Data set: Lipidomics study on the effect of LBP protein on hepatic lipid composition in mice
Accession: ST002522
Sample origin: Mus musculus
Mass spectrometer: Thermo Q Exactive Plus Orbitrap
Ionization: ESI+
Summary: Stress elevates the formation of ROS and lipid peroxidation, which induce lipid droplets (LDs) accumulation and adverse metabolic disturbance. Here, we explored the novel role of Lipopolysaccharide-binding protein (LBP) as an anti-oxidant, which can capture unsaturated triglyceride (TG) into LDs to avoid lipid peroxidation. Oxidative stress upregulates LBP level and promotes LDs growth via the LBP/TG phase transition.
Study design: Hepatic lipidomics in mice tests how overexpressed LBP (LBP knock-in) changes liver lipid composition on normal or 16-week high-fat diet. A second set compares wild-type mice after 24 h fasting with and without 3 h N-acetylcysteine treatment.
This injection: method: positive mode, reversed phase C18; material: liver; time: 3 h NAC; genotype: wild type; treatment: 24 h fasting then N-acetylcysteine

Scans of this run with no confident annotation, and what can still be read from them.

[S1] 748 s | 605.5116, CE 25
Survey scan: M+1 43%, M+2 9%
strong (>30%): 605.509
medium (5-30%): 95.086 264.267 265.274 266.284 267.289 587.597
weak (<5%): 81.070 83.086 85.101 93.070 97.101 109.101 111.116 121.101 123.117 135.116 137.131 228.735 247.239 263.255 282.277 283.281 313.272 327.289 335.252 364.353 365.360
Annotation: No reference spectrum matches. No formula scored well. Fragments with one fitting formula: 135.116 C10H15+, 123.117 C9H15+, 121.101 C9H13+, 111.116 C8H15+, 109.101 C8H13+, 97.101 C7H13+, 95.086 C7H11+, 93.070 C7H9+, 85.101 C6H13+, 83.086 C6H11+, 81.070 C6H9+.

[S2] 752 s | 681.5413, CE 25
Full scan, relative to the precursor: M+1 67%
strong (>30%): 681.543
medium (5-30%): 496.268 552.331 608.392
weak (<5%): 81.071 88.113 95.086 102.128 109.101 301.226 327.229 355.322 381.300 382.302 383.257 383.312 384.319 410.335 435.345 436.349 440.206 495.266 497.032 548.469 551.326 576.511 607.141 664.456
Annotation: Composition C42H74NaO5+; not identified further. This ion alone may not settle the call.

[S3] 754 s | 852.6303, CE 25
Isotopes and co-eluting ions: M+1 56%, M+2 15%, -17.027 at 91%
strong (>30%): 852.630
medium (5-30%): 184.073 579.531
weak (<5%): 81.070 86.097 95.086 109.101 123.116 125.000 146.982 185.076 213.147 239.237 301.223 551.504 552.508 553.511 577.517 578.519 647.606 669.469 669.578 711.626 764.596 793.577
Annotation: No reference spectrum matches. No formula scored well. Fragments with one fitting formula: 123.116 C9H15+, 109.101 C8H13+, 95.086 C7H11+, 86.097 C5H12N+, 81.070 C6H9+.
